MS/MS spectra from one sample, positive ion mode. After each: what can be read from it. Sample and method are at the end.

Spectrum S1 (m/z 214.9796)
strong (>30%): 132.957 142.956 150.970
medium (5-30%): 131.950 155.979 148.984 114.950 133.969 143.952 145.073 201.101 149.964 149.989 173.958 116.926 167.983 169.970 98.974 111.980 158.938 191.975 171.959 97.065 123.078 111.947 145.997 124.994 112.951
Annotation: Likely inorganic or metal-containing ion. This scan alone may not settle the call. (p = 0.73). RT = 1.9 min

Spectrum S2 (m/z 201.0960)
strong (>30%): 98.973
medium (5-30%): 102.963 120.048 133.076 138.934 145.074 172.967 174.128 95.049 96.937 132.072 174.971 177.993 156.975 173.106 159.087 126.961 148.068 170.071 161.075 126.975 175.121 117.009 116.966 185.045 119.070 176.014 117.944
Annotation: Precursor loses C2H2O to 159.087. RT = 1.9 min

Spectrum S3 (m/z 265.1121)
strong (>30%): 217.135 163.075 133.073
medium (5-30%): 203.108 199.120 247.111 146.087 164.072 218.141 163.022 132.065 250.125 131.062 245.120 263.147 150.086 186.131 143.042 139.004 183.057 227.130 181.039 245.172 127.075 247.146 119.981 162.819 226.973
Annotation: Precursor loses C5H8O4 to 133.073. Low-mass fragments fit 132.065 C5H10NO3+. RT = 2.5 min

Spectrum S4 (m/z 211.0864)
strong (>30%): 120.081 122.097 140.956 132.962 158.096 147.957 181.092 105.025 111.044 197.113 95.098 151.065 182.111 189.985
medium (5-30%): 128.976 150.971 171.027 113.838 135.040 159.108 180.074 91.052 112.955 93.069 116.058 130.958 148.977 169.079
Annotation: Precursor loses C2H4O2 to 151.065. RT = 2.6 min

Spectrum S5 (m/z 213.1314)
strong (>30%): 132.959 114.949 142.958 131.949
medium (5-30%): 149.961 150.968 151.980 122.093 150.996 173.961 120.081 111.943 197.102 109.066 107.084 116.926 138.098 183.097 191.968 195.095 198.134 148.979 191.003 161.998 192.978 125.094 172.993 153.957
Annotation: Low-mass fragments fit 109.066 C7H9O+. RT = 2.6 min

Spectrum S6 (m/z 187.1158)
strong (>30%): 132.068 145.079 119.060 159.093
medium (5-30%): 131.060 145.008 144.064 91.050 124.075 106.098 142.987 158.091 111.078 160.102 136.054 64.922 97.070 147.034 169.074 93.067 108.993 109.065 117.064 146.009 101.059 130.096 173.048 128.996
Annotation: Low-mass fragments fit 117.064 C4H9N2O2+, 106.098 C3H12N3O+. RT = 3.0 min

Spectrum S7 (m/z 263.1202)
strong (>30%): 131.061 [C8H7N2+] 145.077 [C9H9N2+]
medium (5-30%): 132.064 173.107 [C11H13N2+ (C3H6OS lost)] 191.119 [C11H15N2O+ (C3H4S lost)] 104.049 [C7H6N+] 133.077 [C8H9N2+]
weak (<5%): 261.158 146.083 174.108 246.118 243.150 158.085 192.122 229.062 89.935 200.984
Annotation: Ion formula probably C14H19N2OS+. (p = 0.51). RT = 3.5 min

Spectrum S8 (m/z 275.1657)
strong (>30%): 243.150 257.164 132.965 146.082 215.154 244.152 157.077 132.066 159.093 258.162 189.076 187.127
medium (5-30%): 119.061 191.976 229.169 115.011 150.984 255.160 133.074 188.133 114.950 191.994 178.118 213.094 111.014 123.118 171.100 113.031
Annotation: Precursor loses HF to 255.160. Low-mass fragments fit 123.118 C9H15+. RT = 3.7 min

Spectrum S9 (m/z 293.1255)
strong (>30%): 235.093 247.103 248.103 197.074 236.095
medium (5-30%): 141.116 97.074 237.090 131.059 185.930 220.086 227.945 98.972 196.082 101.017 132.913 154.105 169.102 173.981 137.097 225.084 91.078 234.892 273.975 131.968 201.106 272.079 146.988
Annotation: Ion formula probably C18H17N2O2+. This scan alone may not settle the call. Some main peaks are unassigned, so the spectrum may be mixed. RT = 4.2 min

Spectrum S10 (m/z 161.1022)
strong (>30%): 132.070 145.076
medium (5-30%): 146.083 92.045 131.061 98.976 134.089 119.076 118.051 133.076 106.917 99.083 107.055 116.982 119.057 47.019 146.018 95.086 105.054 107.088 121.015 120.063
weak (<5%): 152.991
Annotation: Low-mass fragments fit 105.054 C4H9O3+. RT = 4.3 min

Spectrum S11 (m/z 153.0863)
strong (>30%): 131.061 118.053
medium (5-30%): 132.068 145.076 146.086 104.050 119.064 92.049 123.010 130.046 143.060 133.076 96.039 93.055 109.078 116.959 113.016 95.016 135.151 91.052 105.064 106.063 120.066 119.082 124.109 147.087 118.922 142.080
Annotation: Low-mass fragments fit 105.064 C3H9N2O2+. RT = 4.6 min

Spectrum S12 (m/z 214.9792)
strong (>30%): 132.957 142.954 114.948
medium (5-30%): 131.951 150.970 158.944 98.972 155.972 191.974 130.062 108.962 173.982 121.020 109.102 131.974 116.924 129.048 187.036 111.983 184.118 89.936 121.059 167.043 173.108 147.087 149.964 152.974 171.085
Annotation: Likely inorganic or metal-containing ion. This scan alone may not settle the call. (p = 0.74). RT = 4.7 min

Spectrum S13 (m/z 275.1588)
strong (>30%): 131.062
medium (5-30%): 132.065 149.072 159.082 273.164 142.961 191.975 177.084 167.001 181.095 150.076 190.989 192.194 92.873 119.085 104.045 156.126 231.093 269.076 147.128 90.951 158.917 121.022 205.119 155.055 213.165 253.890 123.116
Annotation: Ranked ion formulas (unconfirmed): C12H23N2O5+ 0.21. RT = 5.8 min

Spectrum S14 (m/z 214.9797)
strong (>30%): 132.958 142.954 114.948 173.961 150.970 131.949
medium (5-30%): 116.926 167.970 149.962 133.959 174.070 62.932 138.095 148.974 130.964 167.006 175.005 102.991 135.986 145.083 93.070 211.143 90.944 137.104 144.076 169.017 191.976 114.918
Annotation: Likely inorganic or metal-containing ion. This scan alone may not settle the call. (p = 0.71). RT = 6.0 min

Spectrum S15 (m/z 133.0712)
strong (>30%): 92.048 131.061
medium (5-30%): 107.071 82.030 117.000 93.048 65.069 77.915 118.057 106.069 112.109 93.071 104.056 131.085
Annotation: Not annotated. RT = 8.9 min

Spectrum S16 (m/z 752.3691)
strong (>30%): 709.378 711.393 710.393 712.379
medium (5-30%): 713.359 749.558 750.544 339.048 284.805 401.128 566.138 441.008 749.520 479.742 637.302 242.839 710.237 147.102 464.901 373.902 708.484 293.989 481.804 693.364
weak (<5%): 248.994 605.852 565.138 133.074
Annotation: Not annotated. RT = 9.8 min

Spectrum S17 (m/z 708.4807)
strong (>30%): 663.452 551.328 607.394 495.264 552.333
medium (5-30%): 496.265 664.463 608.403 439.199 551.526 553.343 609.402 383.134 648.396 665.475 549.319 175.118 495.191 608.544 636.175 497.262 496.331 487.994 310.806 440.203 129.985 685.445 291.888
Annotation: Ranked ion formulas (unconfirmed): C36H71NO10P+ 0.17; C43H66NO7+ 0.15. RT = 10.3 min

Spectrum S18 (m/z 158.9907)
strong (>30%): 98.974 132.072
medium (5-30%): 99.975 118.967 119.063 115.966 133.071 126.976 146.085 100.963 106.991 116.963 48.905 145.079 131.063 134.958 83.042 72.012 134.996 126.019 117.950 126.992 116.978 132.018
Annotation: Likely inorganic or metal-containing ion. This scan alone may not settle the call. (p = 0.72). RT = 10.8 min

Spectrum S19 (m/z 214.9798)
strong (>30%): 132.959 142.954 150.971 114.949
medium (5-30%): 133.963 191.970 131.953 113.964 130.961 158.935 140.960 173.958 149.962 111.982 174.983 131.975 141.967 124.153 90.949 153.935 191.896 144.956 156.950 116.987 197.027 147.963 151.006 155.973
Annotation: Likely inorganic or metal-containing ion. (p = 0.80). RT = 10.8 min

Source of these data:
Mass spectrometer: impact
Run details: material: sea spray aerosol; method: injection 10 uL; extract: aerosol headspace collection
Data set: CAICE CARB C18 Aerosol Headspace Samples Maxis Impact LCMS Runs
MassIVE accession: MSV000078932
